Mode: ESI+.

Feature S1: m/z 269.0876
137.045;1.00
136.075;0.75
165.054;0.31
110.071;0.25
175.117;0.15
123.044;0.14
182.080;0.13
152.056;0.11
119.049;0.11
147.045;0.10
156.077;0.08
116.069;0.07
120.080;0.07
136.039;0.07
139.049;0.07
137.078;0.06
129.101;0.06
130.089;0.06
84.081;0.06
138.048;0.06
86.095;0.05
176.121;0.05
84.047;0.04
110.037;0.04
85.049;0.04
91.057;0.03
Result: Tentatively Inosine, O=c1nc[nH]c2c1ncn2C1OC(CO)C(O)C1O or a related isomer (C10H12N4O5, [M+H]+). Confidence 0.58. Eluted at 0.4 min.
Candidates for C10H12N4O5 [M+H]+, with the chance of each: Allopurinol riboside, OCC1OC(n2ncc3c(O)ncnc32)C(O)C1O (30%) | Inosine, O=c1nc[nH]c2c1ncn2C1OC(CO)C(O)C1O (30%) | other (40%)
Annotated peaks: 84.081 C5H10N+ | 110.071 C5H8N3+ | 116.069 C5H10NO2+ | 119.049 C8H7O+ | 123.044 C7H7O2+ | 136.039 C7H6NO2+ | 136.075 C8H10NO+ | 137.045 C5H5N4O+ | 156.077 C6H10N3O2+ | 182.080 C9H12NO3+ (CHN3O2 lost)

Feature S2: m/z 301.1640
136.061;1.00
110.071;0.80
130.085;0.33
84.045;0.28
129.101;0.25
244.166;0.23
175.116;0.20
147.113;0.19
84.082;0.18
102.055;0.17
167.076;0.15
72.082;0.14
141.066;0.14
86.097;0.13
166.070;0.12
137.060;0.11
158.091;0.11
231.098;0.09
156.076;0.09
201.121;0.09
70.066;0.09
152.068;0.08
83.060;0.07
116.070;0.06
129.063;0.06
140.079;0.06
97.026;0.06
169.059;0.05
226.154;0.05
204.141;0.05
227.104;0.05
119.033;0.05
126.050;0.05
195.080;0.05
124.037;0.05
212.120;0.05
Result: Small ions: 156.076 C6H10N3O2+, 116.070 C5H10NO2+, 110.071 C5H8N3+, 102.055 C4H8NO2+, 86.097 C5H12N+, 84.045 C4H6NO+, 83.060 C4H7N2+. Possible markers: 110.071 (histidine immonium), 84.045 (glutamate or glutamine fragment). No formula scored well. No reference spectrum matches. Eluted at 0.4 min.

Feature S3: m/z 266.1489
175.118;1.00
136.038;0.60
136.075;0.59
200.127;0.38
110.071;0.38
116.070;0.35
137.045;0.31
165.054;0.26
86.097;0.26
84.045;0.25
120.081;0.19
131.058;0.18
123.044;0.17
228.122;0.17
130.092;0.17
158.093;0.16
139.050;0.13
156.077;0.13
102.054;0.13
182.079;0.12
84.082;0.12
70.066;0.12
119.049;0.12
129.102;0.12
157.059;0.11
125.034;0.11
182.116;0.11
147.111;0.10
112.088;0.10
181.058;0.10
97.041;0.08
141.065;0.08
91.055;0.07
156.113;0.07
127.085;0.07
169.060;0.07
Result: Small ions: 169.060 C7H9N2O3+, 156.113 C7H14N3O+, 141.065 C6H9N2O2+, 139.050 C6H7N2O2+, 125.034 C5H5N2O2+, 123.044 C7H7O2+, 116.070 C5H10NO2+, 102.054 C4H8NO2+. No formula scored well. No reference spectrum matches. Eluted at 0.4 min.

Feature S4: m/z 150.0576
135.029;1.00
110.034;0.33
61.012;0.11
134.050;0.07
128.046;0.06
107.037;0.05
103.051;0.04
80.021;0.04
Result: Tentative composition C5H12NO2S+. This scan alone may not settle the call. Much of the strong signal is not assigned to this ion. Eluted at 0.3 min.

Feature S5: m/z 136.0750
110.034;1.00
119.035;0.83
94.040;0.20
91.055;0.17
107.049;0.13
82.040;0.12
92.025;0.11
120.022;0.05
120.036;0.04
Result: Tentative composition C8H10NO+. This scan alone may not settle the call. Much of the strong signal is not assigned to this ion. Eluted at 0.3 min.

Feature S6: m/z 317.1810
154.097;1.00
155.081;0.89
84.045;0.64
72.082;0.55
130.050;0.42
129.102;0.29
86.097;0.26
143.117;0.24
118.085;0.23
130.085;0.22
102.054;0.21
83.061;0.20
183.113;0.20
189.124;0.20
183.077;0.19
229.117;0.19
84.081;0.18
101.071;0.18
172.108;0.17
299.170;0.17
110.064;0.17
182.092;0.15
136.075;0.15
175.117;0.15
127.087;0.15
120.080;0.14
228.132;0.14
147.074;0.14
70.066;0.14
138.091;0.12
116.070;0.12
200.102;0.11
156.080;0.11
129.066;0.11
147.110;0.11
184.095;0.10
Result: Tentatively Gln-Ala-Val, CC(NC(=O)C(N)CCC(N)=O)C(=O)NC(C(=O)O)C(C)C or a related isomer (C13H24N4O5, [M+H]+). Confidence 0.56. Eluted at 0.4 min.
Candidates for C13H24N4O5 [M+H]+, with the chance of each: Gln-Ala-Val, CC(NC(=O)C(N)CCC(N)=O)C(=O)NC(C(=O)O)C(C)C (56%) | other (44%)
Annotated peaks: 83.061 C4H7N2+ | 84.045 C4H6NO+ | 84.081 C5H10N+ | 101.071 C4H9N2O+ | 102.054 C4H8NO2+ | 116.070 C5H10NO2+ | 129.066 C5H9N2O2+ | 130.050 C5H8NO3+ | 130.085 C6H12NO2+ | 136.075 C8H10NO+ | 138.091 C8H12NO+ | 143.117 C7H15N2O+ | 154.097 C7H12N3O+ | 155.081 C7H11N2O2+ | 156.080 C11H10N+ | 172.108 C7H14N3O2+ | 182.092 C8H12N3O2+ | 183.077 C8H11N2O3+ | 184.095 C7H12N4O2+• | 200.102 C8H14N3O3+ | 229.117 C10H17N2O4+ (C3H8N2O lost) | 299.170 C13H23N4O4+ (H2O lost)

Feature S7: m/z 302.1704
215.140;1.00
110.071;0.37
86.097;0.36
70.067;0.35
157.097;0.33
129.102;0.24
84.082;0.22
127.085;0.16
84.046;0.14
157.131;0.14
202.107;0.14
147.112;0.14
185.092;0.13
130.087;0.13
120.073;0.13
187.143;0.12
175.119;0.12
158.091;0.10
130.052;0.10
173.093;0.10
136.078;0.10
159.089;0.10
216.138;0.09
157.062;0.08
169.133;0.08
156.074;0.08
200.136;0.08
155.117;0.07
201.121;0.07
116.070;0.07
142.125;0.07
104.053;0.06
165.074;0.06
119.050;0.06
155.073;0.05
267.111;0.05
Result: Likely formula C13H23N3O5 ([M+H]+, ion C13H24N3O5+). Confidence 0.95. Eluted at 0.6 min.
Annotated peaks: 86.097 C5H12N+ | 110.071 C5H8N3+ | 116.070 C5H10NO2+ | 130.052 C8H6N2+• | 130.087 C6H12NO2+ | 147.112 C6H15N2O2+ | 155.117 C8H15N2O+ | 157.097 C7H13N2O2+ | 158.091 C6H12N3O2+ | 169.133 C9H17N2O+ | 185.092 C8H13N2O3+ | 187.143 C9H19N2O2+ | 202.107 C9H16NO4+

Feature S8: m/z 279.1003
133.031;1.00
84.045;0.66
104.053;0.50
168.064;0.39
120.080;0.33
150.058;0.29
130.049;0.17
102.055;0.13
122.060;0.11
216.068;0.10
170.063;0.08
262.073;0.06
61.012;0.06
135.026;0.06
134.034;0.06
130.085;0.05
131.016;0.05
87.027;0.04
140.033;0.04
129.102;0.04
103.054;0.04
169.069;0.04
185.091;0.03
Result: [M+H]+ of C10H18N2O5S, probably gamma-Glutamylmethionine, CSCCC(NC(=O)CCC(N)C(=O)O)C(=O)O. Class: Carboxylic acids and derivatives. Confidence 0.78. Eluted at 0.5 min.
Candidates for C10H18N2O5S [M+H]+, with the chance of each: gamma-Glutamylmethionine, CSCCC(NC(=O)CCC(N)C(=O)O)C(=O)O (78%) | other (22%)
Annotated peaks: 84.045 C4H6NO+ | 87.027 C4H7S+ | 102.055 C4H8NO2+ (*CCC(N)C(=O)O) | 104.053 C4H10NS+ | 122.060 C7H8NO+ | 130.049 C5H8NO3+ (*C(=O)CCC(N)C(=O)O) | 130.085 C6H12NO2+ | 131.016 C5H7O2S+ | 133.031 C5H9O2S+ (*C(CCSC)C(=O)O) | 135.026 C8H7S+ | 140.033 C6H6NO3+ | 150.058 C5H12NO2S+ (*NC(CCSC)C(=O)O) | 168.064 C8H10NO3+ | 170.063 C8H12NOS+ | 216.068 C9H14NO3S+ (CH5NO2 lost) | 262.073 C10H16NO5S+ (NH3 lost)

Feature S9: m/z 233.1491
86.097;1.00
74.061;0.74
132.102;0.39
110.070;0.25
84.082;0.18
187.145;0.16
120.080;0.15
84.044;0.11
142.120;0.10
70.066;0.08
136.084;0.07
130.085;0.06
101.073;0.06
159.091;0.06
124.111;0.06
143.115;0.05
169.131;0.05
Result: Composition C10H21N2O4+; not identified further. This scan alone may not settle the call. Eluted at 0.6 min.

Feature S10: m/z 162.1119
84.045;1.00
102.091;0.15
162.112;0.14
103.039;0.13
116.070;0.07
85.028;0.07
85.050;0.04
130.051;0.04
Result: Composition C7H16NO3+; not identified further. This scan alone may not settle the call. Confidence 0.93. Eluted at 0.3 min.
Annotated peaks: 84.045 C4H6NO+ (C3H10O2 lost) | 85.028 C4H5O2+ (C3H11NO lost) | 102.091 C5H12NO+ (C2H4O2 lost) | 103.039 C4H7O3+ (C3H9N lost) | 116.070 C5H10NO2+ (C2H6O lost) | 162.112 C7H16NO3+ (precursor)

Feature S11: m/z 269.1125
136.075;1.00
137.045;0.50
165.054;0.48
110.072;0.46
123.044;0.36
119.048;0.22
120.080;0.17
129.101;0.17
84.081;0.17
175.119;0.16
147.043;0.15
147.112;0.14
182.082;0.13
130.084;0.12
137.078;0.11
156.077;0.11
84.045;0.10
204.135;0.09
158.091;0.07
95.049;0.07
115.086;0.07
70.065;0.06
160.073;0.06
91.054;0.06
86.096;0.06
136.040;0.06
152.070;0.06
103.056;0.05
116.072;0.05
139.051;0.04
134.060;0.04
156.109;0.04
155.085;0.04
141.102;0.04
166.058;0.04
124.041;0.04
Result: Tentatively Ser-Tyr, NC(CO)C(=O)NC(Cc1ccc(O)cc1)C(=O)O or a related isomer (C12H16N2O5, [M+H]+). Confidence 0.57. Eluted at 0.4 min.
Candidates for C12H16N2O5 [M+H]+, with the chance of each: Ser-Tyr, NC(CO)C(=O)NC(Cc1ccc(O)cc1)C(=O)O (57%) | Tyrosyl-Serine, NC(Cc1ccc(O)cc1)C(=O)NC(CO)C(=O)O (4%) | other (39%)
Annotated peaks: 70.065 C4H8N+ | 84.045 C4H6NO+ | 84.081 C5H10N+ | 86.096 C5H12N+ | 91.054 C7H7+ | 95.049 C6H7O+ | 115.086 C5H11N2O+ | 119.048 C8H7O+ | 123.044 C7H7O2+ | 134.060 C8H8NO+ | 136.040 C7H6NO2+ | 136.075 C8H10NO+ | 147.043 C9H7O2+ | 152.070 C8H10NO2+ | 165.054 C9H9O3+

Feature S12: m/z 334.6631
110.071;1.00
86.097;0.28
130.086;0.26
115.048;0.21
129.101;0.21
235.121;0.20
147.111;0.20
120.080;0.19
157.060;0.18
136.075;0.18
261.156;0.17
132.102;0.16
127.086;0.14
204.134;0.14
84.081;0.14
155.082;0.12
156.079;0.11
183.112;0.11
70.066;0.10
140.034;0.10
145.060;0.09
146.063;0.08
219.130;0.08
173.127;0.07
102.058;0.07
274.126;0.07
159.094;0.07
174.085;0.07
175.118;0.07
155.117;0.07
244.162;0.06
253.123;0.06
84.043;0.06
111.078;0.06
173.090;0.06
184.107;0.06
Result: Small ions: 132.102 C6H14NO2+, 130.086 C6H12NO2+, 127.086 C6H11N2O+, 110.071 C5H8N3+, 86.097 C5H12N+, 84.081 C5H10N+. Possible markers: 110.071 (histidine immonium), 86.097 (leucine or isoleucine immonium). No formula scored well. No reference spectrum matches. Eluted at 0.7 min.

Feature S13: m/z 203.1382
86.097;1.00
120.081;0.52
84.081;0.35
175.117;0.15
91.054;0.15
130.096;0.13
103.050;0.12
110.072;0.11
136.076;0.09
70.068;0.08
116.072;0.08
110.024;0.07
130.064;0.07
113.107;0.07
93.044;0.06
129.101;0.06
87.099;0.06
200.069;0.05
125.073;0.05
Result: Likely formula C9H18N2O3 ([M+H]+, ion C9H19N2O3+). Class: Carboxylic acids and derivatives. Confidence 0.83. Eluted at 0.4 min.
Annotated peaks: 84.081 C5H10N+ | 86.097 C5H12N+ | 91.054 C7H7+ | 93.044 C5H5N2+ | 103.050 C3H7N2O2+ | 110.024 C5H4NO2+ (C4H15NO lost) | 113.107 C6H13N2+ (C3H6O3 lost) | 136.076 C8H10NO+ (CH9NO2 lost)

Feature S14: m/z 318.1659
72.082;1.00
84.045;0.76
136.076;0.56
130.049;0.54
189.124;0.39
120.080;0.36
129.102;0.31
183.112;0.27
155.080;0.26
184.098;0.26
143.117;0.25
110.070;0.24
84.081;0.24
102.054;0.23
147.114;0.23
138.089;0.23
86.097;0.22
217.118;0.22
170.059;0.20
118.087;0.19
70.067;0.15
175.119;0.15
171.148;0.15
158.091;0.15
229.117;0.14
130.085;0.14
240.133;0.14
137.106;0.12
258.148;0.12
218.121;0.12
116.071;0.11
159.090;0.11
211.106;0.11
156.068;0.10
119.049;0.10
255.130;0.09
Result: Likely formula C13H23N3O6 ([M+H]+, ion C13H24N3O6+). This scan alone may not settle the call. Confidence 0.85. Eluted at 0.5 min.
Candidates for C13H23N3O6 [M+H]+, with the chance of each: Glu-Ala-Val, CC(NC(=O)C(N)CCC(=O)O)C(=O)NC(C(=O)O)C(C)C (10%) | Ala-Glu-Val, CC(N)C(=O)NC(CCC(=O)O)C(=O)NC(C(=O)O)C(C)C (3%) | other (87%)
Annotated peaks: 102.054 C4H8NO2+ | 110.070 C5H8N3+ | 116.071 C5H10NO2+ | 118.087 C5H12NO2+ | 119.049 C8H7O+ | 130.049 C5H8NO3+ | 130.085 C6H12NO2+ | 136.076 C8H10NO+ | 137.106 C8H13N2+ | 143.117 C7H15N2O+ | 156.068 C10H8N2+• | 158.091 C6H12N3O2+ | 170.059 C11H8NO+ | 171.148 C9H19N2O+ | 183.112 C9H15N2O2+ | 211.106 C10H15N2O3+ | 217.118 C9H17N2O4+ | 229.117 C10H17N2O4+ (C3H7NO2 lost) | 240.133 C11H18N3O3+ (C2H6O3 lost)

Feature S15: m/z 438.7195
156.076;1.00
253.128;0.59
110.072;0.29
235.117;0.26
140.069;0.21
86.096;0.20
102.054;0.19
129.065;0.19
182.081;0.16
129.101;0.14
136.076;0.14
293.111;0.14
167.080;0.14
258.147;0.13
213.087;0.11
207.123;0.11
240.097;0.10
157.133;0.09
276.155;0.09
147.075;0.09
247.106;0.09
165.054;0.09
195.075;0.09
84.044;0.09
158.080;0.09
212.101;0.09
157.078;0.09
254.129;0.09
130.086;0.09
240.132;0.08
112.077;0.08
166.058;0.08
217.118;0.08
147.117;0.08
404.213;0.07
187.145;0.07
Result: Small ions: 157.133 C8H17N2O+, 156.076 C6H10N3O2+, 147.117 C11H15+, 147.075 C5H11N2O3+, 136.076 C8H10NO+, 130.086 C6H12NO2+, 129.065 C5H9N2O2+, 102.054 C4H8NO2+, 86.096 C5H12N+, 84.044 C4H6NO+. Possible markers: 86.096 (leucine or isoleucine immonium). No formula scored well. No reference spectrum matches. Eluted at 0.6 min.

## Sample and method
Species: Mus musculus
MS platform: impact
Preparation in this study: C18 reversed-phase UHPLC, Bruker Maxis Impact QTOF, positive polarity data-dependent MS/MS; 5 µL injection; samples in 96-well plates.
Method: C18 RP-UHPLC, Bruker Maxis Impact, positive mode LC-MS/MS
Tags: GNPS, Metabolomics, mus musculus
